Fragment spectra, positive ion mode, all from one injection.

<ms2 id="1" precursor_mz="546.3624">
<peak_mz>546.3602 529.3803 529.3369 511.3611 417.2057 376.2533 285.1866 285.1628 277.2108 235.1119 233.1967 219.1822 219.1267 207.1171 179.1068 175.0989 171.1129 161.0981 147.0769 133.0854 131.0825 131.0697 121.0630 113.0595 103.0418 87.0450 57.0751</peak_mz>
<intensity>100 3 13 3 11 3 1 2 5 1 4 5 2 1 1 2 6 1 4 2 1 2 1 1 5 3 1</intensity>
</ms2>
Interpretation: Neutral losses: NH3 to 529.3369. By mass alone: 87.0450 C4H7O2+. Elutes at 40 s.

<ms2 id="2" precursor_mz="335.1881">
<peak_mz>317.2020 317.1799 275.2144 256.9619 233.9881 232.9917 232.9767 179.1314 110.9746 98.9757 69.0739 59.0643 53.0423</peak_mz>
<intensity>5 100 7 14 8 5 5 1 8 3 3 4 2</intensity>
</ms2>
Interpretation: Neutral losses: H2O to 317.1799. Candidate ion formulas, none certain: C16H31O5S+ (40% of fragment height); C19H28ClN2O+ (38% of fragment height). Elutes at 49 s.

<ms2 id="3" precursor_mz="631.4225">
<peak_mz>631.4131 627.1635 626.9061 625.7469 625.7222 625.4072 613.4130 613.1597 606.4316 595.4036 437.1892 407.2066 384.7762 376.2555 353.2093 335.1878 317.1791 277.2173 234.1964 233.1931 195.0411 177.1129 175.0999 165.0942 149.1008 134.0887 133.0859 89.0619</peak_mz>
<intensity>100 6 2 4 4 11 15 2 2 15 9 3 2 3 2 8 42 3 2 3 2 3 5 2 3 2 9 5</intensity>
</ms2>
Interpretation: Neutral losses: H2O to 613.4130, 2 H2O to 595.4036. Elutes at 49 s.

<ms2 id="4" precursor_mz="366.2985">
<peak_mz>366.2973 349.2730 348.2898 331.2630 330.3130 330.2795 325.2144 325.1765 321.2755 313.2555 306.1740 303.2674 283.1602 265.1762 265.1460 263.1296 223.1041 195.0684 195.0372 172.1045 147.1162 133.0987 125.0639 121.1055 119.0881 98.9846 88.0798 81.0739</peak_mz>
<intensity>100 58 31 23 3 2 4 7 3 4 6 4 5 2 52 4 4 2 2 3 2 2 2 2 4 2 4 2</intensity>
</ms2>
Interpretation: Neutral losses: NH3 to 349.2730, H2O to 348.2898, H2O + NH3 to 331.2630. Elutes at 72 s.

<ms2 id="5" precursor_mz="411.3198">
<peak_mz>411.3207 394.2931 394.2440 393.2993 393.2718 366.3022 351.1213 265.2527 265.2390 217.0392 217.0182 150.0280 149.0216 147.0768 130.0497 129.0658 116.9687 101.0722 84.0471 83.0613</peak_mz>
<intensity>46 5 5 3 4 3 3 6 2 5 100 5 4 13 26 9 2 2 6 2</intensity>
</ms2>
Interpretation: By mass alone: 147.0768 C5H11N2O3+, 130.0497 C5H8NO3+, 129.0658 C5H9N2O2+. Elutes at 75 s.

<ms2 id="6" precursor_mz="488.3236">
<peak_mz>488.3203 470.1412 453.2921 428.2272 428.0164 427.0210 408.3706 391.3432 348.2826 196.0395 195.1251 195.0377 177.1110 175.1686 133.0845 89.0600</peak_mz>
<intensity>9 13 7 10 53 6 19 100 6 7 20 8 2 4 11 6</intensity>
<ann>"C22H50NO8S+ precursor" "" "" "" "" "" "" "C22H47O5+ loss of H3NO3S" "" "" "C11H17NO2+•" "" "" "C10H23O2+" "" "C4H9O2+"</ann>
</ms2>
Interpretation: [M+NH4]+ of C22H46O8S; a weak lead is CCCCCCCCCCCCCCOCCOCCOCCOCCOS(=O)(=O)O or something close to it. Confidence 0.55. Elutes at 90 s.

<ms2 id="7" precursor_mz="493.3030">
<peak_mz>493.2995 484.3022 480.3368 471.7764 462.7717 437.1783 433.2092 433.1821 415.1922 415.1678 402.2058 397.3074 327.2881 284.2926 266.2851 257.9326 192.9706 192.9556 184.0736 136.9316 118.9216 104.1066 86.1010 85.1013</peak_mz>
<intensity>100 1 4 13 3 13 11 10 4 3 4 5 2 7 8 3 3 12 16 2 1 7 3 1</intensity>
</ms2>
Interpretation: By mass alone: 104.1066 C5H14NO+, 85.1013 C6H13+. Commonly read as 104.1066 (choline), though other structures fit. Elutes at 125 s.

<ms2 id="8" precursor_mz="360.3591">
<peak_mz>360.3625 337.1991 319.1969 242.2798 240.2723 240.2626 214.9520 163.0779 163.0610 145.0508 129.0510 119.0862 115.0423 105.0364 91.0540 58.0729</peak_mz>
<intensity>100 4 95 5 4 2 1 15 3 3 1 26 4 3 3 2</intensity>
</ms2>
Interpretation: Best ion formula, uncertain: C25H46N+. Elutes at 132 s.

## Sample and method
Organism listed for the study: Homo sapiens/Rattus norvegicus
Study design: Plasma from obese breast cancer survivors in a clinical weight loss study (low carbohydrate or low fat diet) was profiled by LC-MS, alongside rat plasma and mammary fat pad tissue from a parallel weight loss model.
Run details: method: QTOF positive mode
Study: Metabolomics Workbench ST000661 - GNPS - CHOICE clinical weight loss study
